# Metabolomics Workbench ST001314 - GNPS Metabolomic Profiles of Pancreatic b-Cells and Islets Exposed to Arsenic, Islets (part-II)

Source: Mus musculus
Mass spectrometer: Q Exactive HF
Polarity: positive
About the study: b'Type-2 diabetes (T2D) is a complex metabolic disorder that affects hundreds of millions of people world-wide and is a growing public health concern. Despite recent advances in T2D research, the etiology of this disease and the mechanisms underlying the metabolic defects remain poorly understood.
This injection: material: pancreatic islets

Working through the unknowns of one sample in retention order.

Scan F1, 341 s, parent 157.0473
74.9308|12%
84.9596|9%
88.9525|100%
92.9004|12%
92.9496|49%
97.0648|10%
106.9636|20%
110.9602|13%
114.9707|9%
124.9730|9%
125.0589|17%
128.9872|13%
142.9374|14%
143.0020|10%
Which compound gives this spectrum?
No confident formula. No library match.

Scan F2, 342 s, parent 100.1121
55.0545|50% "C4H7+ (C2H7N lost)"
56.0495|11% "C3H6N+ (C3H8 lost)"
56.0556|4%
58.0658|4% "C3H8N+ (C3H6 lost)"
59.0497|6%
70.0650|7% "C4H8N+ (C2H6 lost)"
72.0446|6%
72.0812|5% "C4H10N+ (C2H4 lost)"
82.0654|5%
83.0129|14%
83.0491|7%
83.0855|100% "C6H11+ (NH3 lost)"
100.1117|40% "C6H14N+ (precursor)"
Which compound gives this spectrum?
[M+H]+ of C6H13N; best candidate, uncertain: Cyclohexylamine, NC1CCCCC1. Class: Organonitrogen compounds.
Possible structures for C6H13N [M+H]+ (probability): Cyclohexylamine, NC1CCCCC1, p=0.62 | none of these, p=0.38

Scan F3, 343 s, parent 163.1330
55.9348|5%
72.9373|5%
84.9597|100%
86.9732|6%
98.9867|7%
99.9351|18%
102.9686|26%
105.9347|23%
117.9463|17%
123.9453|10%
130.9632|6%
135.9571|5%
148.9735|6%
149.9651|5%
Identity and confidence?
Reads as inorganic or metal-containing ion.

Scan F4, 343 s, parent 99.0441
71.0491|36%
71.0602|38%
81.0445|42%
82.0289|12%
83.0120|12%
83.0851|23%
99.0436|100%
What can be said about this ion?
C5H7O2+; most likely C5H6O2 as [M+H]+. No structure assigned.

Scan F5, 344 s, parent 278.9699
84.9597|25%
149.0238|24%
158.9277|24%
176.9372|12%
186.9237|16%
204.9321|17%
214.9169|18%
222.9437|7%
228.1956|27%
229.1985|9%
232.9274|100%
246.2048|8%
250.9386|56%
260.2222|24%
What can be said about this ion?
Reads as inorganic or metal-containing ion.

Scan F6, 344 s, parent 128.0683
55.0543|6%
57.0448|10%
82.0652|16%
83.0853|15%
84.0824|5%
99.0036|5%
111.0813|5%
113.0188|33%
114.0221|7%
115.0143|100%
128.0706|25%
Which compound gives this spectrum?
Ion formula C4H11NNaO2+; adduct and structure open. Another ion of the same compound would help confirm this. Some main peaks are unassigned, so the spectrum may be mixed.

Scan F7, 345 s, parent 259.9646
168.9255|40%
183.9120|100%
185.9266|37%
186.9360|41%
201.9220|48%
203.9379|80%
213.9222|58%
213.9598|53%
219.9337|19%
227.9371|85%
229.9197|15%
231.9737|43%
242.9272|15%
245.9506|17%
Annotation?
Reads as inorganic or metal-containing ion.

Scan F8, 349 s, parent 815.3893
70.0652|59% "C4H8N+"
86.0963|36% "C5H12N+"
127.0868|37% "C6H11N2O+"
155.0815|54% "C7H11N2O2+"
212.1034|33% "C9H14N3O3+"
255.1457|19% "C11H19N4O3+"
283.1418|21% "C13H15N8+"
352.1592|19% "C14H26NO9+"
398.1660|24%
437.1790|28%
455.1867|21%
568.2712|18%
696.3311|21% "C29H46N9O11+"
815.3877|100% "C33H55N10O14+ (precursor)"
Annotation?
C33H55N10O14+; most likely C33H54N10O14 as [M+H]+. No structure assigned.

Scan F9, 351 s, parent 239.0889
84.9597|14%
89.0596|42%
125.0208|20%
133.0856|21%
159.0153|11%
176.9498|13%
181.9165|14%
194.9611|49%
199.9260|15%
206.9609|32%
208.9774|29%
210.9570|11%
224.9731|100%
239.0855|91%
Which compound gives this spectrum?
No confident formula. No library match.

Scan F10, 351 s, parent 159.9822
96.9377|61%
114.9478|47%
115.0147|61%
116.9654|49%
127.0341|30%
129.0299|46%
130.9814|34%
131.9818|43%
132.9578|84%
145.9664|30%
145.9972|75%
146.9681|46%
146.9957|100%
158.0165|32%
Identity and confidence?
Reads as inorganic or metal-containing ion.

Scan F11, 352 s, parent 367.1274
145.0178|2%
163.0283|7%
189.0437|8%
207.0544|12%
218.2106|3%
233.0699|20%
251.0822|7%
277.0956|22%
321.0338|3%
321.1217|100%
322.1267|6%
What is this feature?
Neutral losses: CH2O2 to 321.1217. Tentative formulas, best first: C16H25NaO6P+ 0.32; C12H23N4O7S+ 0.10. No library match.

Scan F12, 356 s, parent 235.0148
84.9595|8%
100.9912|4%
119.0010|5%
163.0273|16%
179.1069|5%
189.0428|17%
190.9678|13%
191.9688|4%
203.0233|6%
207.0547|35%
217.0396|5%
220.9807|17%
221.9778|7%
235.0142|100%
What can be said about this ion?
Tentative composition C8H8N2NaO3S+. Another ion of the same compound would help confirm this.

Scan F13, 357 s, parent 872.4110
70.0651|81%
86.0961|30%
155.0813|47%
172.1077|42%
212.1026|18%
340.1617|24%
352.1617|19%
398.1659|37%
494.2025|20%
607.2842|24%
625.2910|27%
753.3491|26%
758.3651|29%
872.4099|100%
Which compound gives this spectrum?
No confident formula. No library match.

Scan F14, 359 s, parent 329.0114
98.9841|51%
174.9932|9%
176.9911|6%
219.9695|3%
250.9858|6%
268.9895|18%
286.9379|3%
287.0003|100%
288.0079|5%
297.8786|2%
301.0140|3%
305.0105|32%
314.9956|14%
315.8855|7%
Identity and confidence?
Neutral losses: C2H2O to 287.0003, C2H4O2 to 268.9895. No confident formula. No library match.

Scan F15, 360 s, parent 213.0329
83.0209|2%
84.9596|5%
88.0756|2%
92.0494|6% "C6H6N+"
104.0492|2% "C7H6N+"
131.0604|13% "C8H7N2+ (H2O3S lost)"
141.0002|2% "C6H5O2S+ (C2H4N2O lost)"
146.0469|1% "C8H6N2O+•"
147.0553|12% "C8H7N2O+ (H2O2S lost)"
151.0323|4% "C7H7N2S+ (CH2O3 lost)"
158.0268|2% "C6H8NO2S+ (C2HNO lost)"
168.9745|3%
198.9898|4%
213.0329|100% "C8H9N2O3S+ (precursor)"
Which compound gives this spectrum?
Tentative composition C8H9N2O3S+.
Possible structures for C8H8N2O3S [M+H]+ (probability): 1-methylbenzimidazole-2-sulfonic acid, Cn1c(S(=O)(=O)O)nc2ccccc21, p=0.10 | none of these, p=0.90
